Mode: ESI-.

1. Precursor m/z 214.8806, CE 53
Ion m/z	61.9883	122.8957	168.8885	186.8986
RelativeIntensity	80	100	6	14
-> Likely inorganic or metal-containing ion. (p = 0.80). Retention 18.0 min.

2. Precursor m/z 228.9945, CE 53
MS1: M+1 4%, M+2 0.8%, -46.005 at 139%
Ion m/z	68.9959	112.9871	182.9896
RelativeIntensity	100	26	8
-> Ion formula probably C4H3F6O4-. (p = 0.84). Retention 18.1 min.
Assigned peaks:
  68.9959 CF3-
  182.9896 C3HF6O2- loss of CH2O2

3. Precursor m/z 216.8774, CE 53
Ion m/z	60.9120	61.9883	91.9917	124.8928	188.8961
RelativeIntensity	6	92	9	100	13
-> Likely inorganic or metal-containing ion. (p = 0.80). Retention 18.1 min.

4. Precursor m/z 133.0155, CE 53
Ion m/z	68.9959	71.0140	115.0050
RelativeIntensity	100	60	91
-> Ion formula probably C5HN4O-. This scan alone may not settle the call. The spectrum may be mixed. Retention 18.1 min.

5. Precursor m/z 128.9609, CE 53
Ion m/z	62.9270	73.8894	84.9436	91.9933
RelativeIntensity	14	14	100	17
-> Likely inorganic or metal-containing ion. This scan alone may not settle the call. (p = 0.78) The spectrum may be mixed. Retention 18.1 min.

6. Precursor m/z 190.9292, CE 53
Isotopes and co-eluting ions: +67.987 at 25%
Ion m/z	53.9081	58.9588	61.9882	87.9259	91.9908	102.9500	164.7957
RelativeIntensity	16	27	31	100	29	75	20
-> Likely inorganic or metal-containing ion. (p = 0.80). Retention 18.2 min.

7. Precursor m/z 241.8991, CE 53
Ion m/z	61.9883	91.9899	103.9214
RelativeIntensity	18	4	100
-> Likely inorganic or metal-containing ion. This scan alone may not settle the call. (p = 0.78). Retention 18.2 min.

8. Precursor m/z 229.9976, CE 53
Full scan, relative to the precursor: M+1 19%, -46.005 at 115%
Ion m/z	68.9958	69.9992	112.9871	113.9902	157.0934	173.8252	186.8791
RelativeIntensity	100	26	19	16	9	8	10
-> Ion formula probably C4H3F6O4-. The selected precursor is its M+1 isotope peak. (p = 0.80). Retention 18.2 min.

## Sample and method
Acquired on: Thermo Q Exactive Orbitrap
Preparation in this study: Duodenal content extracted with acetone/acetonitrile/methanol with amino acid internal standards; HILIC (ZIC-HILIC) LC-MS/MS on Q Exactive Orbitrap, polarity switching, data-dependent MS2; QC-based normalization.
Run type: pooled QC
Sample: treatment group: Quality Control; material: Duodenum; chromatography: HILIC; Merck SeQuant ZIC-HILIC (150 x 2.1 mm, 5 µm); sample source: Quality Control
Dataset: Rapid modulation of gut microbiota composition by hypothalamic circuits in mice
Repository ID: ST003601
